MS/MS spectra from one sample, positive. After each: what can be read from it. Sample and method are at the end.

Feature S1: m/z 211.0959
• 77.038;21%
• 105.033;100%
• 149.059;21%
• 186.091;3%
[M+H]+ of C11H14O4, probably 2-(2-Hydroxyethoxy)ethyl benzoate, O=C(OCCOCCO)c1ccccc1. Retention 6.4 min.
Ranked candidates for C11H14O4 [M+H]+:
- 2-(2-Hydroxyethoxy)ethyl benzoate, O=C(OCCOCCO)c1ccccc1 (75%)
- not listed (25%)
Fragment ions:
- 77.038 = C6H5+ phenyl
- 105.033 = C7H5O+ benzoyl
- 149.059 = C9H9O2+ (*CCOC(=O)c1ccccc1)

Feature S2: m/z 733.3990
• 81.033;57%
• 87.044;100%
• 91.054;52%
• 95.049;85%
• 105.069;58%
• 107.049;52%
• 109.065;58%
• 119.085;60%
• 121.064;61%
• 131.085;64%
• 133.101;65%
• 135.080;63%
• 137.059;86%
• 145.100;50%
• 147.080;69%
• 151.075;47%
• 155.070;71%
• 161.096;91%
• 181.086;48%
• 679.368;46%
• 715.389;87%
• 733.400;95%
Neutral losses: H2O to 715.389, 3 H2O to 679.368. Candidate ion formulas, none certain: C36H61O15+ (score 0.58, explains 100%). Top candidate: [M+H]+ of C36H60O15. Assuming C36H61O15+: peaks explained: 715.389 C36H59O14+, 679.368 C36H55O12+, 181.086 C10H13O3+, 161.096 C11H13O+, 155.070 C8H11O3+, 151.075 C9H11O2+, 147.080 C10H11O+, 145.100 C11H13+, 137.059 C8H9O2+, 135.080 C9H11O+, 133.101 C10H13+, 131.085 C10H11+, 121.064 C8H9O+, 119.085 C9H11+, 109.065 C7H9O+, 107.049 C7H7O+, 105.069 C8H9+, 95.049 C6H7O+, 91.054 C7H7+, 87.044 C4H7O2+, 81.033 C5H5O+. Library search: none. Retention 8.2 min.

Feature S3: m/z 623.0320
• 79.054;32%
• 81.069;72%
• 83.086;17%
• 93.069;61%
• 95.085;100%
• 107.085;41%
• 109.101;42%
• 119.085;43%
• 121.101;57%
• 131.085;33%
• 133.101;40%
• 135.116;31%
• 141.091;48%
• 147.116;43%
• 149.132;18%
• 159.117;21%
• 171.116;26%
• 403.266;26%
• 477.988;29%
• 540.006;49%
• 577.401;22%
By mass alone: 159.117 C12H15+, 149.132 C11H17+, 133.101 C10H13+, 131.085 C10H11+, 121.101 C9H13+, 119.085 C9H11+, 109.101 C8H13+, 107.085 C8H11+, 95.085 C7H11+, 83.086 C6H11+. No confident formula. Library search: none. Retention 10.6 min.

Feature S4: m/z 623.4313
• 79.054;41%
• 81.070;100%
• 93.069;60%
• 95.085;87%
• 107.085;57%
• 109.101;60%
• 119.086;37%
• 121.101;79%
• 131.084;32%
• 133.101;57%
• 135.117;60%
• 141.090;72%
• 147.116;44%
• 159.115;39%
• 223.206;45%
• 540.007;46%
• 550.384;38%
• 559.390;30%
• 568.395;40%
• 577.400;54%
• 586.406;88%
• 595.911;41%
By mass alone: 135.117 C10H15+, 133.101 C10H13+, 121.101 C9H13+, 119.086 C9H11+, 109.101 C8H13+, 107.085 C8H11+, 95.085 C7H11+, 93.069 C7H9+, 81.070 C6H9+, 79.054 C6H7+. No confident formula. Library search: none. Retention 10.6 min.

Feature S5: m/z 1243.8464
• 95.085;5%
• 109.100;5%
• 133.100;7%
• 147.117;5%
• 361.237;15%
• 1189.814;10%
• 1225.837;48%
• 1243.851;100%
Neutral losses: H2O to 1225.837, 3 H2O to 1189.814. By mass alone: 147.117 C11H15+, 95.085 C7H11+. No confident formula. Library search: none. Retention 10.6 min.

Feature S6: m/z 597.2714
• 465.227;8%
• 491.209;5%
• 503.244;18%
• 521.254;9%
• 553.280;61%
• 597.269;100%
Neutral losses: CO2 to 553.280, C5H8O4 to 465.227. Candidate ion formulas, none certain: C33H41O10+ (score 0.17, explains 100%). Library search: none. Retention 14.9 min.

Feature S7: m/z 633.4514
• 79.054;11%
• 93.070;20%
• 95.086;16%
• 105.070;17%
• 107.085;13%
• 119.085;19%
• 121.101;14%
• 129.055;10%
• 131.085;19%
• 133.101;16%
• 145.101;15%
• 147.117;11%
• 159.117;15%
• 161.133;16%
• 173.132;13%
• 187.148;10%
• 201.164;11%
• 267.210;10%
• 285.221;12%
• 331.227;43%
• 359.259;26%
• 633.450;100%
Ion formula probably C41H61O5+. Retention 17.4 min.
Fragment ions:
- 79.054 = C6H7+
- 93.070 = C7H9+
- 95.086 = C7H11+
- 105.070 = C8H9+
- 107.085 = C8H11+
- 119.085 = C9H11+
- 121.101 = C9H13+
- 129.055 = C6H9O3+
- 131.085 = C10H11+
- 133.101 = C10H13+
- 145.101 = C11H13+
- 147.117 = C11H15+
- 159.117 = C12H15+
- 161.133 = C12H17+
- 173.132 = C13H17+
- 187.148 = C14H19+
- 201.164 = C15H21+
- 267.210 = C20H27+
- 285.221 = C20H29O+
- 331.227 = C21H31O3+
- 359.259 = C23H35O3+
- 633.450 = precursor

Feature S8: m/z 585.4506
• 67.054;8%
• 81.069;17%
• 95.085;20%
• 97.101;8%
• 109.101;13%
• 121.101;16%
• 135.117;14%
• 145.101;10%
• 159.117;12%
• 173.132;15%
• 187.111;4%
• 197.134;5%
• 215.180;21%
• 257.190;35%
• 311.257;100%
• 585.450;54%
Candidate ion formulas, none certain: C37H61O5+ (score 0.62, explains 100%). Assuming C37H61O5+: fragments: 311.257 C19H35O3+, 257.190 C18H25O+, 215.180 C16H23+, 197.134 C15H17+, 187.111 C13H15O+, 173.132 C13H17+, 159.117 C12H15+, 145.101 C11H13+, 135.117 C10H15+, 121.101 C9H13+, 109.101 C8H13+, 97.101 C7H13+, 95.085 C7H11+, 81.069 C6H9+, 67.054 C5H7+. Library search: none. Retention 19.5 min.

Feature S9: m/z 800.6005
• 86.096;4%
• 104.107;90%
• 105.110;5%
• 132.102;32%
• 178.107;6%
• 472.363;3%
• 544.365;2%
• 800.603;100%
Ion formula probably C48H82NO8+. Retention 21.1 min.
Fragment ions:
- 86.096 = C5H12N+
- 104.107 = C5H14NO+
- 132.102 = C6H14NO2+
- 178.107 = C7H16NO4+
- 800.603 = precursor

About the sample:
Source: Symbiodiniaceae
MS platform: impact II
Preparation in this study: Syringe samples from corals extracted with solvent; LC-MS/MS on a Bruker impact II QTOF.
Sample metadata: material: cultured algae
Data set: Broward County SCTLD Diseased, Recovered, Healthy Corals, Cultured Symbiodiniaceae
